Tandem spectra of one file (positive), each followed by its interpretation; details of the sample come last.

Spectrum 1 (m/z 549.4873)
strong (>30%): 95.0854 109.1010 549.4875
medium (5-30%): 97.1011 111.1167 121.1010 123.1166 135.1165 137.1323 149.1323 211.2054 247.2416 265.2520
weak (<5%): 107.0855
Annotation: C35H65O4+; most likely C35H66O5 as [M+H-H2O]+. No structure assigned. Likely class: Glycerolipids. Estimated probability 0.89. Eluted at 2726 s.
Fragment ions: 549.4875 = C35H65O4+ (precursor); 265.2520 = C18H33O+; 247.2416 = C18H31+; 211.2054 = C14H27O+; 149.1323 = C11H17+; 137.1323 = C10H17+; 135.1165 = C10H15+; 123.1166 = C9H15+; 121.1010 = C9H13+; 111.1167 = C8H15+; 109.1010 = C8H13+; 107.0855 = C8H11+; 97.1011 = C7H13+; 95.0854 = C7H11+

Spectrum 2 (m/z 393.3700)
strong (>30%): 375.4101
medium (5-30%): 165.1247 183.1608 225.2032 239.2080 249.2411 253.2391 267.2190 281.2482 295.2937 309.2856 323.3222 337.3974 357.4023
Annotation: Ion formula probably C26H49O2+. A better scan would help confirm this. Some main peaks are unassigned, so the spectrum may be mixed. Eluted at 2827 s.

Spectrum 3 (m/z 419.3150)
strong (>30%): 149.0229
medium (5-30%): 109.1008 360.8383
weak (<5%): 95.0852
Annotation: C26H43O4+; most likely C26H42O4 as [M+H]+. No structure assigned. Estimated probability 0.87. Eluted at 2802 s.
Fragment ions: 149.0229 = C8H5O3+; 109.1008 = C8H13+; 95.0852 = C7H11+
Possible structures for C26H42O4 [M+H]+ (probability): Diisononyl phthalate, CC(C)CCCCCCOC(=O)c1ccccc1C(=O)OCCCCCCC(C)C 30%; 2-(16-methylheptadecoxycarbonyl)benzoic acid, CC(C)CCCCCCCCCCCCCCCOC(=O)c1ccccc1C(=O)O 5%; Octyl decyl phthalate, CCCCCCCCCCOC(=O)c1ccccc1C(=O)OCCCCCCCC 3%; other 62%

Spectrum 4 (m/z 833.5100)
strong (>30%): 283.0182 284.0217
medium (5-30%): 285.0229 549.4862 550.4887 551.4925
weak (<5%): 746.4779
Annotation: Ion formula probably C41H79NaO13P+. Likely class: Glycerophospholipids. Estimated probability 0.54. Eluted at 2751 s.
Fragment ions: 283.0182 = C6H13NaO9P+

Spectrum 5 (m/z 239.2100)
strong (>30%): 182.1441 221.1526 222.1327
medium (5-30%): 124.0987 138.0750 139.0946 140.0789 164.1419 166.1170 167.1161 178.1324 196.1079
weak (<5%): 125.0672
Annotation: The ion is C14H27N2O+. A better scan would help confirm this. Some main peaks are unassigned, so the spectrum may be mixed. Eluted at 2769 s.

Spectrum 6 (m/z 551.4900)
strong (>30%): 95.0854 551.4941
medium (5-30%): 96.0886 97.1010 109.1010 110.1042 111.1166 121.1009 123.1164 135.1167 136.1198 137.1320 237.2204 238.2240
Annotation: Fragments with one fitting formula: 137.1320 C10H17+, 135.1167 C10H15+, 123.1164 C9H15+, 121.1009 C9H13+, 111.1166 C8H15+, 109.1010 C8H13+, 97.1010 C7H13+, 95.0854 C7H11+. Eluted at 2763 s.

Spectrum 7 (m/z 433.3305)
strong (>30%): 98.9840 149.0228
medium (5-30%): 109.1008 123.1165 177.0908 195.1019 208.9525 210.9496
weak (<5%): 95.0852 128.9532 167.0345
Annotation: Ion formula probably C27H45O4+. Estimated probability 0.58. Eluted at 2724 s.
Fragment ions: 195.1019 = C11H15O3+; 177.0908 = C11H13O2+; 167.0345 = C8H7O4+; 149.0228 = C8H5O3+; 123.1165 = C9H15+; 109.1008 = C8H13+; 95.0852 = C7H11+
Possible structures for C27H44O4 [M+H]+ (probability): 2-O-decyl 1-O-nonyl benzene-1,2-dicarboxylate, CCCCCCCCCCOC(=O)c1ccccc1C(=O)OCCCCCCCCC 16%; other 84%

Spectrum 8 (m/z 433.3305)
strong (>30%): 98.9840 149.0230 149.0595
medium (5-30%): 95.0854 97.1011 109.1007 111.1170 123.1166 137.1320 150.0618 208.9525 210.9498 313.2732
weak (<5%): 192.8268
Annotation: Ion formula probably C27H45O4+. Estimated probability 0.58. Eluted at 2790 s.
Fragment ions: 313.2732 = C19H37O3+ (loss of C8H8O); 149.0595 = C9H9O2+; 149.0230 = C8H5O3+; 137.1320 = C10H17+; 123.1166 = C9H15+; 111.1170 = C8H15+; 109.1007 = C8H13+; 97.1011 = C7H13+; 95.0854 = C7H11+
Possible structures for C27H44O4 [M+H]+ (probability): 2-O-decyl 1-O-nonyl benzene-1,2-dicarboxylate, CCCCCCCCCCOC(=O)c1ccccc1C(=O)OCCCCCCCCC 16%; other 84%

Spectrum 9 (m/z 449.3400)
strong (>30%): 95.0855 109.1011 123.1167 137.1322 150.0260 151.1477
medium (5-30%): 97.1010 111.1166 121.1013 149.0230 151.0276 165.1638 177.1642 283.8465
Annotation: Candidate ion formulas, none certain: C31H45O2+ (score 0.86, explains 72%). Under C31H45O2+: assigned ions: 177.1642 C13H21+, 165.1638 C12H21+, 151.1477 C11H19+, 137.1322 C10H17+, 123.1167 C9H15+, 121.1013 C9H13+, 111.1166 C8H15+, 109.1011 C8H13+, 97.1010 C7H13+, 95.0855 C7H11+. Eluted at 2800 s.

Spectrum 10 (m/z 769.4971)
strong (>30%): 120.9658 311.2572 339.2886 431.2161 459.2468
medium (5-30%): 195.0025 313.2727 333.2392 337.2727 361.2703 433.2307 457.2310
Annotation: Ion formula probably C40H75NaO10P+. Likely class: Glycerophospholipids. Estimated probability 0.69. Eluted at 2743 s.
Fragment ions: 459.2468 = C21H41NaO7P+; 457.2310 = C21H39NaO7P+; 433.2307 = C19H39NaO7P+; 431.2161 = C19H37NaO7P+; 361.2703 = C21H38NaO3+; 339.2886 = C21H39O3+; 337.2727 = C21H37O3+; 333.2392 = C19H34NaO3+; 313.2727 = C19H37O3+; 311.2572 = C19H35O3+; 195.0025 = C3H9NaO6P+

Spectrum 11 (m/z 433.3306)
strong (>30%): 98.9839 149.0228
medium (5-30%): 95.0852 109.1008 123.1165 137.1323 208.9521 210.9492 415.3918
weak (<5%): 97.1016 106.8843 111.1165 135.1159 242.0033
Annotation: Ion formula probably C27H45O4+. Eluted at 2854 s.

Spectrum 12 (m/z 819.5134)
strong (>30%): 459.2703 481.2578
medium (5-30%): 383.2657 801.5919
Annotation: Ion formula probably C44H77NaO10P+. A better scan would help confirm this. Eluted at 2835 s.

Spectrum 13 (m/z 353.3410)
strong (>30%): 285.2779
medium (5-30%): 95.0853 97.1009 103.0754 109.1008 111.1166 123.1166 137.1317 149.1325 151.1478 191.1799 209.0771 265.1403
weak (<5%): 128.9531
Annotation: C23H45O2+; most likely C23H44O2 as [M+H]+. No structure assigned. Estimated probability 0.88. Eluted at 2761 s.
Fragment ions: 285.2779 = C18H37O2+ (loss of C5H8); 191.1799 = C14H23+ (loss of C9H22O2); 151.1478 = C11H19+; 149.1325 = C11H17+; 137.1317 = C10H17+; 123.1166 = C9H15+; 111.1166 = C8H15+; 109.1008 = C8H13+; 103.0754 = C5H11O2+; 97.1009 = C7H13+; 95.0853 = C7H11+

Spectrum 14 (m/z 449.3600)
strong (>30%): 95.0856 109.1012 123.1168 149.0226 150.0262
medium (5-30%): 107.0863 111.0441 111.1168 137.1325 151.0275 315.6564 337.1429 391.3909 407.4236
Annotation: Fragments with one fitting formula: 137.1325 C10H17+, 123.1168 C9H15+, 111.1168 C8H15+, 111.0441 C6H7O2+, 109.1012 C8H13+, 95.0856 C7H11+. Eluted at 2863 s.

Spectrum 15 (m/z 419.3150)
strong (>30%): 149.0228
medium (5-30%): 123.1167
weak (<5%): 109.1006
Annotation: C26H43O4+; most likely C26H42O4 as [M+H]+. No structure assigned. Estimated probability 0.88. Eluted at 2864 s.
Fragment ions: 149.0228 = C8H5O3+; 123.1167 = C9H15+; 109.1006 = C8H13+
Possible structures for C26H42O4 [M+H]+ (probability): Diisononyl phthalate, CC(C)CCCCCCOC(=O)c1ccccc1C(=O)OCCCCCCC(C)C 30%; 2-(16-methylheptadecoxycarbonyl)benzoic acid, CC(C)CCCCCCCCCCCCCCCOC(=O)c1ccccc1C(=O)O 5%; Octyl decyl phthalate, CCCCCCCCCCOC(=O)c1ccccc1C(=O)OCCCCCCCC 3%; other 62%

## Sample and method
Organism or sample type: Homo sapiens
Mass spectrometer: LTQ Orbitrap Velos
Study design: Primary human airway epithelial cells were infected with icMERS-CoV or mock-infected and collected over a time course (0 to 48 h) for lipidomics. The design allows comparison of infected versus mock cells at matched time points.
Sample: method: lipidomics, positive mode, LTQ Orbitrap Velos, HSS T3 column; material: primary human airway epithelial cells; extract: MPLEx chloroform/methanol, organic phase; time: 36 h; treatment: mock infection
Data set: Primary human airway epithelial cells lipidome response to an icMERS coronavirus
